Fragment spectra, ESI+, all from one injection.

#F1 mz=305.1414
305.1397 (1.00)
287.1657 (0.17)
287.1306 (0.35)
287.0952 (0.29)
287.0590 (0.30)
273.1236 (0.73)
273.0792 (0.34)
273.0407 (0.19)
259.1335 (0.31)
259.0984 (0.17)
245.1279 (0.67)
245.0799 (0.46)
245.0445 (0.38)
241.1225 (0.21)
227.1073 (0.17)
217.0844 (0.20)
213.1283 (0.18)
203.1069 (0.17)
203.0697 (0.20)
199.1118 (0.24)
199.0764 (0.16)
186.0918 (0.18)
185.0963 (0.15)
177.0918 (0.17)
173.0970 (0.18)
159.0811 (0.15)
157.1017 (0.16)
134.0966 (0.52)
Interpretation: Likely metal adduct ion. Observed at 3.6 min.

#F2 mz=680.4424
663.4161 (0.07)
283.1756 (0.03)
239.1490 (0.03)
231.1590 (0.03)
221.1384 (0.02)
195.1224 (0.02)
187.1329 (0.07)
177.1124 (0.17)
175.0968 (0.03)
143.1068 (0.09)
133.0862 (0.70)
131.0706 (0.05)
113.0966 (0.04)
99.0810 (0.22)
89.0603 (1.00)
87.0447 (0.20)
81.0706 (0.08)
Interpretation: Tentatively OCCOCCOCCOCCOCCOCCOCCCCOCCOCCOCCOCCOCCOCCOCCO or a related isomer (C30H62O15, [M+NH4]+). Observed at 3.6 min.
Ranked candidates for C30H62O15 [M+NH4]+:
  30% CCOCCOCCOCCOCCOCCOCCOCCOCCOCCOCCOCCOCCOCCOCCO
  17% OCCOCCOCCOCCOCCOCCOCCCCOCCOCCOCCOCCOCCOCCOCCO
  53% none of these
Peak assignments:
  187.1329 = C10H19O3+
  177.1124 = C8H17O4+
  143.1068 = C8H15O2+
  133.0862 = C6H13O3+
  131.0706 = C6H11O3+
  113.0966 = C7H13O+
  99.0810 = C6H11O+
  89.0603 = C4H9O2+
  87.0447 = C4H7O2+
  81.0706 = C6H9+

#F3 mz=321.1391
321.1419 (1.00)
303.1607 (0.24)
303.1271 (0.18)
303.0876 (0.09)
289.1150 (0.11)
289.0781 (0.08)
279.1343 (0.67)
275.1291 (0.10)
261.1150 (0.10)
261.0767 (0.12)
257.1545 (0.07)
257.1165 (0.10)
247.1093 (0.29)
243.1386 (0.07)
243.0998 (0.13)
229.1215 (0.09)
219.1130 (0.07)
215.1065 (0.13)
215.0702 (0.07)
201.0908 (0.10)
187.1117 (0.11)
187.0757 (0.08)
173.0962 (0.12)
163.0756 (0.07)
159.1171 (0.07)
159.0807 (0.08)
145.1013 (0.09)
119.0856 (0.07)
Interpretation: Mass differences fit CH4O to 289.1150. Fragments with one fitting formula: 119.0856 C9H11+. Formula: undetermined. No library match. Observed at 3.6 min.

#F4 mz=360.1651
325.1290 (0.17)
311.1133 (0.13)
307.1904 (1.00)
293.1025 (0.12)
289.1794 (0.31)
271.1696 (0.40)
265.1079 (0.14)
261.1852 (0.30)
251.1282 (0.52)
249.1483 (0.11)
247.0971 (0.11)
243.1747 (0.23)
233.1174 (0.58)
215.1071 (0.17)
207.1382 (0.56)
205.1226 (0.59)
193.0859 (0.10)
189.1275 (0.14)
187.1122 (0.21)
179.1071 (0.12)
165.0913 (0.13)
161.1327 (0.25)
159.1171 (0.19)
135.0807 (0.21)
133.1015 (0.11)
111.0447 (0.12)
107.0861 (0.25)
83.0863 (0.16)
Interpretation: C16H26NO8+; most likely C16H22O8 as [M+NH4]+. No structure assigned. Observed at 3.6 min.
Peak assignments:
  325.1290 = C16H21O7+ (H2O + NH3 lost)
  311.1133 = C15H19O7+ (CH7NO lost)
  293.1025 = C15H17O6+ (CH9NO2 lost)
  265.1079 = C14H17O5+ (C2H9NO3 lost)
  251.1282 = C14H19O4+
  247.0971 = C14H15O4+
  233.1174 = C14H17O3+
  215.1071 = C14H15O2+
  207.1382 = C13H19O2+
  205.1226 = C13H17O2+
  193.0859 = C11H13O3+
  189.1275 = C13H17O+
  187.1122 = C13H15O+
  179.1071 = C11H15O2+
  165.0913 = C10H13O2+
  161.1327 = C12H17+
  159.1171 = C12H15+
  135.0807 = C9H11O+
  133.1015 = C10H13+
  111.0447 = C6H7O2+
  107.0861 = C8H11+
  83.0863 = C6H11+

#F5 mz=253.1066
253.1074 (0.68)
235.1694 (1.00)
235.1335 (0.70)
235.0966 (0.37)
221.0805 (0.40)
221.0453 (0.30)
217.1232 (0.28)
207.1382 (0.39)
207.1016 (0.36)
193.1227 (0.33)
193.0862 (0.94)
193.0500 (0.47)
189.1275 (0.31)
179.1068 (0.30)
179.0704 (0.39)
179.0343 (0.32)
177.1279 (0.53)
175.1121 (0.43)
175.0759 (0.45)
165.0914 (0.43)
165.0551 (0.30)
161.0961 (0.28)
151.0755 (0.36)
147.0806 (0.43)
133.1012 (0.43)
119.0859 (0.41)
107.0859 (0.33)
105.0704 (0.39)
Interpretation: Tentative composition C13H17O5+. Observed at 3.7 min.
Peak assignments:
  253.1074 = precursor
  235.0966 = C13H15O4+ (H2O lost)
  207.1016 = C12H15O3+ (CH2O2 lost)
  193.0862 = C11H13O3+ (C2H4O2 lost)
  193.0500 = C10H9O4+ (C3H8O lost)
  179.1068 = C11H15O2+ (C2H2O3 lost)
  179.0704 = C10H11O3+ (C3H6O2 lost)
  179.0343 = C9H7O4+ (C4H10O lost)
  175.1121 = C12H15O+ (CH2O4 lost)
  175.0759 = C11H11O2+ (C2H6O3 lost)
  165.0914 = C10H13O2+ (C3H4O3 lost)
  165.0551 = C9H9O3+ (C4H8O2 lost)
  161.0961 = C11H13O+ (C2H4O4 lost)
  151.0755 = C9H11O2+
  147.0806 = C10H11O+
  133.1012 = C10H13+
  119.0859 = C9H11+
  107.0859 = C8H11+
  105.0704 = C8H9+

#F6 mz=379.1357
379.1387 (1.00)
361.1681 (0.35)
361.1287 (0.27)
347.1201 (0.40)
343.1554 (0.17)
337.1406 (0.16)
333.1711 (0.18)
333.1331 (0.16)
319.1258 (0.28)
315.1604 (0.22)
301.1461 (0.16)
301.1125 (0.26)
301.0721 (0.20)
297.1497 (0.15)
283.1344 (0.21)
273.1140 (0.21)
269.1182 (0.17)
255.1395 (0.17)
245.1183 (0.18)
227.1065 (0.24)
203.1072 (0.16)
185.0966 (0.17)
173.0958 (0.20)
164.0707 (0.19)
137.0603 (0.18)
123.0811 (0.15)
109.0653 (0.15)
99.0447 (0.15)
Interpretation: Ion formula C17H24NaO8+; adduct and structure open. A better scan would help confirm this. Observed at 3.7 min.

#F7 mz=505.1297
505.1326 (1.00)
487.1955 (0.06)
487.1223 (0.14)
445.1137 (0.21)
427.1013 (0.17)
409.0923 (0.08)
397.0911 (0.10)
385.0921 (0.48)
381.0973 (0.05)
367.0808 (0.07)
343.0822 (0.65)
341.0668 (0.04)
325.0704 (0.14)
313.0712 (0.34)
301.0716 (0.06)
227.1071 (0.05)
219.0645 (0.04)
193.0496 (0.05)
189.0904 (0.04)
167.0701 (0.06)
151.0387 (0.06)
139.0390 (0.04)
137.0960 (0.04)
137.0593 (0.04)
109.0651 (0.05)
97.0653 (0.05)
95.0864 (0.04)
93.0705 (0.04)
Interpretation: Mass differences fit H2O to 487.1223. Fragments with one fitting formula: 109.0651 C7H9O+, 97.0653 C6H9O+, 95.0864 C7H11+, 93.0705 C7H9+. Formula: undetermined. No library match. Observed at 3.7 min.

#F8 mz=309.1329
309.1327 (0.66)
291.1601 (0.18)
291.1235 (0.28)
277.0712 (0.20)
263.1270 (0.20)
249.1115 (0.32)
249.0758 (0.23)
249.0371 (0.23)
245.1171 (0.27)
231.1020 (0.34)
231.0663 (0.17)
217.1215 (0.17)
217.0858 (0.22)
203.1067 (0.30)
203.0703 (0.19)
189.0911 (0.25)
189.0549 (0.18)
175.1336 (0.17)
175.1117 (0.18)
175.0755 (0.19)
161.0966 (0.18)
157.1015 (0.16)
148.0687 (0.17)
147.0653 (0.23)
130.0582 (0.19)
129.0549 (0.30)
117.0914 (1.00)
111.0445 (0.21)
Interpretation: Mass differences fit H2O to 291.1235, CH2O2 + H2O to 245.1171. Fragments with one fitting formula: 157.1015 C12H13+, 117.0914 C6H13O2+, 111.0445 C6H7O2+. Formula: undetermined. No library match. Observed at 3.7 min.

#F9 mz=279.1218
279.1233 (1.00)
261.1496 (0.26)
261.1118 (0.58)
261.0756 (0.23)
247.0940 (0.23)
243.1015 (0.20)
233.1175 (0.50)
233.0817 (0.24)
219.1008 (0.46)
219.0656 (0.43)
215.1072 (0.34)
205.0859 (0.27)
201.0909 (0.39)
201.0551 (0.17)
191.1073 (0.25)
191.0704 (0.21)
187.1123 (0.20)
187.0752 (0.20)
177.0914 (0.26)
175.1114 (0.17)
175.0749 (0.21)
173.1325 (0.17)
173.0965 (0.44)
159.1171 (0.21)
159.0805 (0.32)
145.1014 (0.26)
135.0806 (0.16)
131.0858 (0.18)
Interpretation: Ion formula C15H19O5+; adduct and structure open. Observed at 3.7 min.
Peak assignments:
  279.1233 = precursor
  233.1175 = C14H17O3+ (CH2O2 lost)
  233.0817 = C13H13O4+ (C2H6O lost)
  219.0656 = C12H11O4+ (C3H8O lost)
  215.1072 = C14H15O2+ (CH2O2 + H2O lost)
  201.0909 = C13H13O2+ (C2H6O3 lost)
  201.0551 = C12H9O3+ (C3H10O2 lost)
  191.1073 = C12H15O2+ (C3H4O3 lost)
  191.0704 = C11H11O3+ (C4H8O2 lost)
  187.1123 = C13H15O+ (C2H4O4 lost)
  187.0752 = C12H11O2+ (C3H8O3 lost)
  177.0914 = C11H13O2+
  173.1325 = C13H17+
  173.0965 = C12H13O+
  159.1171 = C12H15+
  159.0805 = C11H11O+
  145.1014 = C11H13+
  135.0806 = C9H11O+
  131.0858 = C10H11+

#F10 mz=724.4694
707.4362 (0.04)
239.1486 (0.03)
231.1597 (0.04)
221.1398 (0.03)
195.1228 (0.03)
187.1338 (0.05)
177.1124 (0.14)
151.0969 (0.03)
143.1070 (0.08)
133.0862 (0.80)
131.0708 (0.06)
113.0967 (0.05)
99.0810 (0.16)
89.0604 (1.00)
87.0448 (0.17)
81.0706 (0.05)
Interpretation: Tentative composition C32H70NO16+. Observed at 3.7 min.
Ranked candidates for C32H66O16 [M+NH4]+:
  11% OCCOCCOCCOCCOCCOCCOCCOCCCCOCCOCCOCCOCCOCCOCCOCCO (in silico)
  4% CCOCCOCCOCCOCCOCCOCCOCCOCCOCCOCCOCCOCCOCCOCCOCCO
  85% none of these
Peak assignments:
  187.1338 = C10H19O3+
  177.1124 = C8H17O4+
  143.1070 = C8H15O2+
  133.0862 = C6H13O3+
  131.0708 = C6H11O3+
  113.0967 = C7H13O+
  99.0810 = C6H11O+
  89.0604 = C4H9O2+
  87.0448 = C4H7O2+
  81.0706 = C6H9+

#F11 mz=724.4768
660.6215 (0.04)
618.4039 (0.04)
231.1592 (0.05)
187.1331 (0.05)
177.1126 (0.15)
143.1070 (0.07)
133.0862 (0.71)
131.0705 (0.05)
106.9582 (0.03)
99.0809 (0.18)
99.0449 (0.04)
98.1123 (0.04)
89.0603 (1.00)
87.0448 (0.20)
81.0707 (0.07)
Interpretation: Fragments with one fitting formula: 99.0809 C6H11O+, 89.0603 C4H9O2+, 87.0448 C4H7O2+, 81.0707 C6H9+. Formula: undetermined. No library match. Observed at 3.7 min.

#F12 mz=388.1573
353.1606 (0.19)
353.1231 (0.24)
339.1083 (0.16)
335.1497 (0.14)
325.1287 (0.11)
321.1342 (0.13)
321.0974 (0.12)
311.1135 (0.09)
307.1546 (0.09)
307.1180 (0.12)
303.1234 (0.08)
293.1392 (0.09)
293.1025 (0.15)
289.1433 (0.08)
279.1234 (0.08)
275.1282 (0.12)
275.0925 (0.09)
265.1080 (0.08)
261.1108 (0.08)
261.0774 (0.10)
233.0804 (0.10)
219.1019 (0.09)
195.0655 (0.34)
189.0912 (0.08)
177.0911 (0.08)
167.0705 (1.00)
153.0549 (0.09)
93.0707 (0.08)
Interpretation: Fragments with one fitting formula: 93.0707 C7H9+. Formula: undetermined. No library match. Observed at 3.7 min.

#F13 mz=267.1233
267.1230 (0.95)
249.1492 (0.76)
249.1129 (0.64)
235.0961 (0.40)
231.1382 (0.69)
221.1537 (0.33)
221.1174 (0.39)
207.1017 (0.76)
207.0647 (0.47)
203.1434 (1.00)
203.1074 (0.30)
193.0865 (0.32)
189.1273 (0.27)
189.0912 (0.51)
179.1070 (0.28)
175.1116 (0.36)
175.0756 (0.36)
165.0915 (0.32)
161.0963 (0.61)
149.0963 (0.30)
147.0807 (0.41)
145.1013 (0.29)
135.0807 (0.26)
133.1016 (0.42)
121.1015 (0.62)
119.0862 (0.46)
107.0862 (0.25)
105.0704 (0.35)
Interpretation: Tentative composition C14H19O5+. Observed at 3.8 min.
Peak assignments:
  267.1230 = precursor
  249.1129 = C14H17O4+ (H2O lost)
  221.1174 = C13H17O3+ (CH2O2 lost)
  207.1017 = C12H15O3+ (C2H4O2 lost)
  203.1074 = C13H15O2+ (CH2O2 + H2O lost)
  193.0865 = C11H13O3+ (C3H6O2 lost)
  189.1273 = C13H17O+ (CH2O4 lost)
  189.0912 = C12H13O2+ (C2H6O3 lost)
  179.1070 = C11H15O2+ (C3H4O3 lost)
  175.1116 = C12H15O+ (C2H4O4 lost)
  175.0756 = C11H11O2+ (C3H8O3 lost)
  165.0915 = C10H13O2+
  161.0963 = C11H13O+
  149.0963 = C10H13O+
  147.0807 = C10H11O+
  145.1013 = C11H13+
  135.0807 = C9H11O+
  133.1016 = C10H13+
  121.1015 = C9H13+
  119.0862 = C9H11+
  107.0862 = C8H11+
  105.0704 = C8H9+

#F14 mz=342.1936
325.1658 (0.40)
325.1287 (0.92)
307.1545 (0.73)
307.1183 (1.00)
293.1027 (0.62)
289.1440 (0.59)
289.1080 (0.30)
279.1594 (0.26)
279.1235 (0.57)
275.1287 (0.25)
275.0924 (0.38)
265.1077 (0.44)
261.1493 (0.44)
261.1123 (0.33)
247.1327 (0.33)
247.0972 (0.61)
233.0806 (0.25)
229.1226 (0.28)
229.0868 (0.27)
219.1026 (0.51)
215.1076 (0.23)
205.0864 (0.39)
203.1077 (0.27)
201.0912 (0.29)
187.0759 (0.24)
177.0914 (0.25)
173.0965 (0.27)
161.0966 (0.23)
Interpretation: Reads as calcium adduct ion (CaC11H32N3O6+). Observed at 3.8 min.

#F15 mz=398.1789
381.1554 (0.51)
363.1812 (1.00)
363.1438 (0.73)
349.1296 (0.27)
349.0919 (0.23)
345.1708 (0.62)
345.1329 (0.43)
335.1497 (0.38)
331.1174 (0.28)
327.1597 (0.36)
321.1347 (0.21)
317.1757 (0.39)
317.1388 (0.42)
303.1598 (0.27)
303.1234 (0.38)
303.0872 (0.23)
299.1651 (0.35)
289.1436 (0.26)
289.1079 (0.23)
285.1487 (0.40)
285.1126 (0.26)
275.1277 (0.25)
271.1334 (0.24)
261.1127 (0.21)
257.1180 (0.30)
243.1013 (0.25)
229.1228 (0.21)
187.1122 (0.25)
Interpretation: C19H28NO8+; most likely C19H24O8 as [M+NH4]+. No structure assigned. Observed at 3.8 min.
Peak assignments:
  381.1554 = C19H25O8+ (NH3 lost)
  349.1296 = C18H21O7+ (CH7NO lost)
  335.1497 = C18H23O6+ (CH5NO2 lost)
  321.1347 = C17H21O6+ (C2H7NO2 lost)
  317.1388 = C18H21O5+ (CH7NO3 lost)
  303.1598 = C18H23O4+ (CH5NO4 lost)
  303.1234 = C17H19O5+ (C2H9NO3 lost)
  303.0872 = C16H15O6+ (C3H13NO2 lost)
  289.1436 = C17H21O4+
  289.1079 = C16H17O5+
  285.1487 = C18H21O3+
  285.1126 = C17H17O4+
  271.1334 = C17H19O3+
  261.1127 = C15H17O4+
  257.1180 = C16H17O3+
  229.1228 = C15H17O2+
  187.1122 = C13H15O+

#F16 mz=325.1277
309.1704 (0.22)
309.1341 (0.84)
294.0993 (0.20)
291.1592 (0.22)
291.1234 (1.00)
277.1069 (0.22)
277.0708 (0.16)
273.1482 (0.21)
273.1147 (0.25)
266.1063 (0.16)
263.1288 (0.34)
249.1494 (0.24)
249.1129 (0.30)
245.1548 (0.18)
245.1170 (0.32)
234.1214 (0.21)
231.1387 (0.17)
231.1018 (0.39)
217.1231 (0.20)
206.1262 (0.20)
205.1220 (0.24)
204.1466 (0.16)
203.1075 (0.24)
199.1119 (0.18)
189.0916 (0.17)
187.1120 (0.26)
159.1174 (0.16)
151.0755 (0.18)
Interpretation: Tentative composition C16H21O7+. Observed at 3.8 min.

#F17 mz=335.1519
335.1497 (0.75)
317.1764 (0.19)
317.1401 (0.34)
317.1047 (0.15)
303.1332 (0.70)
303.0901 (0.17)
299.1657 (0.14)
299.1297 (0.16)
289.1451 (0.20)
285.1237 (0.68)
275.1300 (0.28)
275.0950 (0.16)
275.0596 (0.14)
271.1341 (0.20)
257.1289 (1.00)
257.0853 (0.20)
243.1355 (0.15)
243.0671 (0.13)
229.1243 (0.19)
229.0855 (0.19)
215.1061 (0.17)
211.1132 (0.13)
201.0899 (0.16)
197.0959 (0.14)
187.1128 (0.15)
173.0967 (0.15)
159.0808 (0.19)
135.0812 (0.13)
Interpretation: Fragments with one fitting formula: 135.0812 C9H11O+. Formula: undetermined. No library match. Observed at 3.8 min.

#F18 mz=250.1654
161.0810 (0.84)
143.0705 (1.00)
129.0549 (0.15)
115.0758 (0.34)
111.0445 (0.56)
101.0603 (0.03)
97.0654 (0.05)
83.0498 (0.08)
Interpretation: C11H24NO5+; most likely C11H20O5 as [M+NH4]+. No structure assigned. Observed at 3.8 min.
Ranked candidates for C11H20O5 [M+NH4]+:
  11% 7-(4-hydroxybutoxy)-7-oxoheptanoic acid, O=C(O)CCCCCC(=O)OCCCCO
  8% 6-O-(4-hydroxybutyl) 1-O-methyl hexanedioate, COC(=O)CCCCC(=O)OCCCCO
  81% none of these
Peak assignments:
  161.0810 = C7H13O4+ (C4H11NO lost)
  129.0549 = C6H9O3+
  115.0758 = C6H11O2+
  111.0445 = C6H7O2+
  97.0654 = C6H9O+
  83.0498 = C5H7O+

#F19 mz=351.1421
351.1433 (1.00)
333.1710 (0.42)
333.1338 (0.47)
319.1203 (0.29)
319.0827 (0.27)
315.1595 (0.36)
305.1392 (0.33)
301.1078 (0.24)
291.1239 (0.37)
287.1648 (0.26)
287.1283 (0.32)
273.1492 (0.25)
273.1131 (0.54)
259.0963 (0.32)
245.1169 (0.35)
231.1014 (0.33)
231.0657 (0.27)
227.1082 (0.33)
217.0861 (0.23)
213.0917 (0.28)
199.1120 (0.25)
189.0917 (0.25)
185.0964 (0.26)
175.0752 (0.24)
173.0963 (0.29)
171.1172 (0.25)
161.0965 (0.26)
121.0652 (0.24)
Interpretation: C18H23O7+; most likely C18H22O7 as [M+H]+. No structure assigned. Observed at 3.9 min.
Peak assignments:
  351.1433 = precursor
  333.1338 = C18H21O6+ (H2O lost)
  319.1203 = C17H19O6+ (CH4O lost)
  305.1392 = C17H21O5+ (CH2O2 lost)
  301.1078 = C17H17O5+ (CH6O2 lost)
  291.1239 = C16H19O5+ (C2H4O2 lost)
  287.1283 = C17H19O4+ (CH2O2 + H2O lost)
  273.1492 = C17H21O3+ (CH2O4 lost)
  273.1131 = C16H17O4+ (C2H6O3 lost)
  231.0657 = C13H11O4+
  227.1082 = C15H15O2+
  217.0861 = C13H13O3+
  213.0917 = C14H13O2+
  199.1120 = C14H15O+
  189.0917 = C12H13O2+
  185.0964 = C13H13O+
  175.0752 = C11H11O2+
  173.0963 = C12H13O+
  171.1172 = C13H15+
  161.0965 = C11H13O+
  121.0652 = C8H9O+

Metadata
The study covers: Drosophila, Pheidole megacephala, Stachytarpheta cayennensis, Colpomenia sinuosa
Acquired on: Q Exactive
This injection: extract: methanol (100%); method: C18 reverse phase, positive mode, Q Exactive; latitude and longitude as deposited: 21.62 N, 158.01 W; material: seawater dissolved organic matter
Title: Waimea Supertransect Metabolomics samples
